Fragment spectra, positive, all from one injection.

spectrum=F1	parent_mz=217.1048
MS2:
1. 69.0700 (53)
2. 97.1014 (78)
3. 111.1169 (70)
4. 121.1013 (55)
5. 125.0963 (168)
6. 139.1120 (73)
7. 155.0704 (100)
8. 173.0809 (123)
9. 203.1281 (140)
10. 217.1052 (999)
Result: Best ion formula, uncertain: C8H18NaO5+. Another ion of the same compound would help confirm this. Observed at 22.7 min.

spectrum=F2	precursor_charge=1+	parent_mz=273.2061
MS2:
1. 81.0700 (102) [C6H9+ (loss of C9H20O4)]
2. 95.0856 (114) [C7H11+ (loss of C8H18O4)]
3. 107.0856 (95) [C8H11+ (loss of C7H18O4)]
4. 121.1014 (97) [C9H13+ (loss of C6H16O4)]
5. 163.1483 (556) [C12H19+ (loss of C3H10O4)]
6. 173.1328 (273) [C13H17+ (loss of C2H12O4)]
7. 181.1588 (406) [C12H21O+ (loss of C3H8O3)]
8. 191.1434 (85) [C13H19O+ (loss of C2H10O3)]
9. 213.1853 (84) [C13H25O2+ (loss of C2H4O2)]
10. 259.1908 (999) [C14H27O4+ (loss of CH2)]
Result: Likely formula C15H28O4 ([M+H]+, ion C15H29O4+). Likely class: Fatty Acyls. Observed at 22.7 min.
Chance of each structure for C15H28O4 [M+H]+: Dimethyl brassylate, COC(=O)CCCCCCCCCCCC(=O)OC, p=0.15; other, p=0.85

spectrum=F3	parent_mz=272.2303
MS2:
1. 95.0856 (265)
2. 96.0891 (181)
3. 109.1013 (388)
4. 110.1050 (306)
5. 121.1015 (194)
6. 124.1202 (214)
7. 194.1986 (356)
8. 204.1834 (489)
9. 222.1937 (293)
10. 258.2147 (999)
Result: The ion is C16H31O3+. The selected precursor is its M+1 isotope peak. Observed at 22.7 min.

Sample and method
Listed for the study as a whole: Synechococcus, environmental samples
Acquired on: Q Exactive HF
Study design: Interlaboratory comparison of LC-MS/MS analysis of marine dissolved organic matter (DOM) and an algae extract. Samples include an algae extract, a marine DOM sample, and mixtures of the two at different ratios, with QC mix and water blanks.
Preparation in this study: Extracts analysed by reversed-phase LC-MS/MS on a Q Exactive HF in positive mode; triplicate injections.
Method: positive mode LC-MS/MS, Q Exactive HF
Material: marine dissolved organic matter
Study: DOM Interlab-LCMS 2021 - Lab24
Tags: InterLab Study, DOM
MassIVE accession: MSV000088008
